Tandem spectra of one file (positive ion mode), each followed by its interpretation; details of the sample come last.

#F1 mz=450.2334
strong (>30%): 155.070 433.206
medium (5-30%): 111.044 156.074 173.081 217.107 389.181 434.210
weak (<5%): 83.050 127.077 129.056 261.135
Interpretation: [M+NH4]+ of C20H32O10, probably 1,4,7,14,17,20-hexaoxacyclohexacosane-8,13,21,26-tetrone, O=C1CCCCC(=O)OCCOCCOC(=O)CCCCC(=O)OCCOCCO1. Class: Carboxylic acids and derivatives. It comes off at 1.2 min.
Possible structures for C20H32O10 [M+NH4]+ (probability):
  1,4,7,14,17,20-hexaoxacyclohexacosane-8,13,21,26-tetrone, O=C1CCCCC(=O)OCCOCCOC(=O)CCCCC(=O)OCCOCCO1: 0.74
  not listed: 0.26
Peak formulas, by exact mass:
  111.044 C6H7O2+
  129.056 C6H9O3+
  173.081 C8H13O4+
  217.107 C10H17O5+
  389.181 C18H29O9+ (loss of C2H7NO)
  433.206 C20H33O10+ (loss of NH3)

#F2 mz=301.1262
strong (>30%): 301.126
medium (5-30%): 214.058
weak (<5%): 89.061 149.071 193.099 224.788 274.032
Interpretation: C13H18N4NaO3+; most likely C13H18N4O3 as [M+Na]+. No structure assigned. This ion alone may not settle the call. It comes off at 1.2 min.
Peak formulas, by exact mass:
  149.071 C8H9N2O+ (loss of C5H9N2NaO2)
  193.099 C10H13N2O2+ (loss of C3H5N2NaO)
  214.058 C9H9N3NaO2+ (loss of C4H9NO)
  301.126 C13H18N4NaO3+ (precursor)

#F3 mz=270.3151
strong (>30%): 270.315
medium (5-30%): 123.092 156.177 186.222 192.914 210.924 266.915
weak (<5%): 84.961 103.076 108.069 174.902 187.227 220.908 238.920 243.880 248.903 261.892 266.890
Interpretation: Tentative composition C18H40N+. This scan alone may not settle the call. It comes off at 1.2 min.

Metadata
Source: Homo sapiens
Acquired on: Q Exactive
Study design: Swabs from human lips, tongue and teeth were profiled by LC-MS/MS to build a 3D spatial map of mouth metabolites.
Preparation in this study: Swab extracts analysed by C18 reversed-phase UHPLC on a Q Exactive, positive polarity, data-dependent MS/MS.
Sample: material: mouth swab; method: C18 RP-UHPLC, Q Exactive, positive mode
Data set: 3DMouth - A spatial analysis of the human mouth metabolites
